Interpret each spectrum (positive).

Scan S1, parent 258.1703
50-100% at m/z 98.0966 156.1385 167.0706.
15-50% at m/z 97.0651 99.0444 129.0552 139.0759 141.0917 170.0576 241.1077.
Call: Ion formula C13H24NO4+; adduct and structure open. Retention 2.1 min.
Fragment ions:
- 97.0651 C6H9O+
- 99.0444 C5H7O2+
- 129.0552 C6H9O3+
- 139.0759 C8H11O2+
- 141.0917 C8H13O2+
- 156.1385 C9H18NO+
- 170.0576 C8H10O4+•

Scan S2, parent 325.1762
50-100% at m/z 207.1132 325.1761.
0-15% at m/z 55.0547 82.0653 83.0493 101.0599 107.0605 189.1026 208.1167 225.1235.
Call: Tentative composition C16H25N2O5+. This scan alone may not settle the call. Retention 2.1 min.
Fragment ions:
- 55.0547 C4H7+
- 83.0493 C5H7O+
- 101.0599 C5H9O2+
- 107.0605 C6H7N2+
- 189.1026 C11H13N2O+
- 207.1132 C11H15N2O2+
- 225.1235 C11H17N2O3+
- 325.1761 C16H25N2O5+ precursor

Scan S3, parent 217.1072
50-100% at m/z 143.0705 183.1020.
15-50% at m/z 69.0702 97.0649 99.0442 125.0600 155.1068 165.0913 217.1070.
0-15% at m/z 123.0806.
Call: Ion C10H17O5+, likely [M+H]+ of C10H16O5; structure open. Retention 2.2 min.
Fragment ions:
- 69.0702 C5H9+
- 97.0649 C6H9O+
- 99.0442 C5H7O2+
- 123.0806 C8H11O+ (loss of C2H6O4)
- 125.0600 C7H9O2+ (loss of C3H8O3)
- 143.0705 C7H11O3+ (loss of C3H6O2)
- 155.1068 C9H15O2+ (loss of CH2O3)
- 217.1070 C10H17O5+ precursor

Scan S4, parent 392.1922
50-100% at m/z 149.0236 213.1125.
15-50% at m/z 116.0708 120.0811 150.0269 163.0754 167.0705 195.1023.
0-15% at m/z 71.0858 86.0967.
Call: [M+NH4]+ of C17H26O9; a weak lead is Dihydrosyringin, COc1cc(CCCO)cc(OC)c1OC1OC(CO)C(O)C(O)C1O or something close to it. Retention 2.2 min.
Possible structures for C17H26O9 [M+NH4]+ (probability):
- Dihydrosyringin, COc1cc(CCCO)cc(OC)c1OC1OC(CO)C(O)C(O)C1O (0.29)
- something else (0.71)
Fragment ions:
- 71.0858 C5H11+
- 149.0236 C8H5O3+
- 163.0754 C10H11O2+
- 167.0705 C9H11O3+
- 195.1023 C11H15O3+
- 213.1125 C11H17O4+

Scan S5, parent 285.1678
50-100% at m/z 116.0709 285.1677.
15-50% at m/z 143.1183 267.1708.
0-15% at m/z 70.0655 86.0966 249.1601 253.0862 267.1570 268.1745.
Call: Tentative formulas, best first: C11H21N6O3+ (score 0.52, explains 55%). The first would be C11H20N6O3 as [M+H]+. Assuming C11H21N6O3+: assigned ions: 267.1570 C11H19N6O2+, 143.1183 C7H15N2O+, 116.0709 C5H10NO2+, 86.0966 C5H12N+, 70.0655 C4H8N+. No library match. Retention 2.1 min.

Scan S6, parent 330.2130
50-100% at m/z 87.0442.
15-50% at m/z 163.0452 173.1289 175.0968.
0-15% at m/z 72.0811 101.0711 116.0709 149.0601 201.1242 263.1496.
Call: Tentative composition C14H28N5O4+. The call may need more than this one scan. Retention 2.1 min.
Fragment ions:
- 72.0811 C4H10N+
- 87.0442 C4H7O2+
- 101.0711 C4H9N2O+
- 116.0709 C5H10NO2+
- 149.0601 C9H9O2+
- 173.1289 C8H17N2O2+
- 175.0968 C8H15O4+
- 201.1242 C9H17N2O3+
- 263.1496 C13H19N4O2+ (loss of CH9NO2)

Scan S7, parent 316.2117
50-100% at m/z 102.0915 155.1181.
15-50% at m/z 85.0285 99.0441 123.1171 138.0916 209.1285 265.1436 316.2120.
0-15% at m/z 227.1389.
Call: Tentative composition C16H30NO5+. This scan alone may not settle the call. Retention 2.2 min.

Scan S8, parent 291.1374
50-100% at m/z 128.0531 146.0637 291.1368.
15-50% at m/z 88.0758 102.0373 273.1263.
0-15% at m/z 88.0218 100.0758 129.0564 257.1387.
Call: Ion C12H23N2O4S+, likely [M+H]+ of C12H22N2O4S; structure open. This scan alone may not settle the call. Retention 2.1 min.
Fragment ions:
- 88.0218 C3H6NS+
- 88.0758 C4H10NO+
- 100.0758 C5H10NO+
- 102.0373 C4H8NS+
- 128.0531 C6H10NS+
- 146.0637 C6H12NOS+
- 273.1263 C12H21N2O3S+ (loss of H2O)
- 291.1368 C12H23N2O4S+ precursor

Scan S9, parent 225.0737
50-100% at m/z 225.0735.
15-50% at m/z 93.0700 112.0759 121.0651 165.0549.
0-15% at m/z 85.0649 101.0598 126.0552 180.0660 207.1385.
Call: Low-mass fragments fit 93.0700 C7H9+, 85.0649 C5H9O+. Formula: undetermined. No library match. Retention 2.1 min.

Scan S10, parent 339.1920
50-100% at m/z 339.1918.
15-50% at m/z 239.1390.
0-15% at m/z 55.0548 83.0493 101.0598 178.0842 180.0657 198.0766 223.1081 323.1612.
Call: Tentative composition C17H27N2O5+. Retention 2.2 min.
Fragment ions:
- 55.0548 C4H7+
- 83.0493 C5H7O+
- 101.0598 C5H9O2+
- 180.0657 C9H10NO3+
- 198.0766 C9H12NO4+
- 223.1081 C11H15N2O3+
- 239.1390 C12H19N2O3+
- 323.1612 C16H23N2O5+ (loss of CH4)
- 339.1918 C17H27N2O5+ precursor

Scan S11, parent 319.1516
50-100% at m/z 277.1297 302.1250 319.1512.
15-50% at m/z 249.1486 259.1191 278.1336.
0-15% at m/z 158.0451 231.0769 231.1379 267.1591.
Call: Tentative composition C14H19N6O3+. This scan alone may not settle the call. Retention 2.1 min.
Fragment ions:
- 231.0769 C12H11N2O3+ (loss of C2H8N4)
- 231.1379 C13H17N3O+•
- 249.1486 C13H19N3O2+•
- 259.1191 C13H15N4O2+ (loss of CH4N2O)
- 277.1297 C13H17N4O3+ (loss of CH2N2)
- 302.1250 C14H16N5O3+ (loss of NH3)
- 319.1512 C14H19N6O3+ precursor

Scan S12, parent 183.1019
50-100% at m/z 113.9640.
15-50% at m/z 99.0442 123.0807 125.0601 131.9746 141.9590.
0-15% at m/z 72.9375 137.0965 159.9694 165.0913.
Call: Ion C10H15O3+, likely [M+H]+ of C10H14O3; structure open. Some main peaks are unassigned, so the spectrum may be mixed. Retention 2.2 min.

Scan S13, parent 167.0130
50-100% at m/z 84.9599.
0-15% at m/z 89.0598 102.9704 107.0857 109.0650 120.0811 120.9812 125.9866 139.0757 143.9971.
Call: Reads as inorganic or metal-containing ion. Retention 2.2 min.

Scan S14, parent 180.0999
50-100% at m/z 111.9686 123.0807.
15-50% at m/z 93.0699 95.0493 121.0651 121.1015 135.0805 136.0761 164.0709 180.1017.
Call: Ion formula C8H15NNaO2+; adduct and structure open. Another ion of the same compound would help confirm this. Retention 2.2 min.

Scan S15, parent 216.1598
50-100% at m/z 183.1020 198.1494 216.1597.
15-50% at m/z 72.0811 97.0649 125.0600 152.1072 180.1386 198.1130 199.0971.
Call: Ion C11H22NO3+, likely [M+H]+ of C11H21NO3; structure open. Retention 2.2 min.
Fragment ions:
- 72.0811 C4H10N+
- 97.0649 C6H9O+
- 152.1072 C9H14NO+ (loss of C2H8O2)
- 180.1386 C11H18NO+ (loss of 2 H2O)
- 198.1494 C11H20NO2+ (loss of H2O)
- 216.1597 C11H22NO3+ precursor

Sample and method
Organism: Homo sapiens
MS platform: Q Exactive
Study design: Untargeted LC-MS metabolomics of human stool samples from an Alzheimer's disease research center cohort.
Sample: material: stool
Dataset: U19 Stanford ADRC Samples
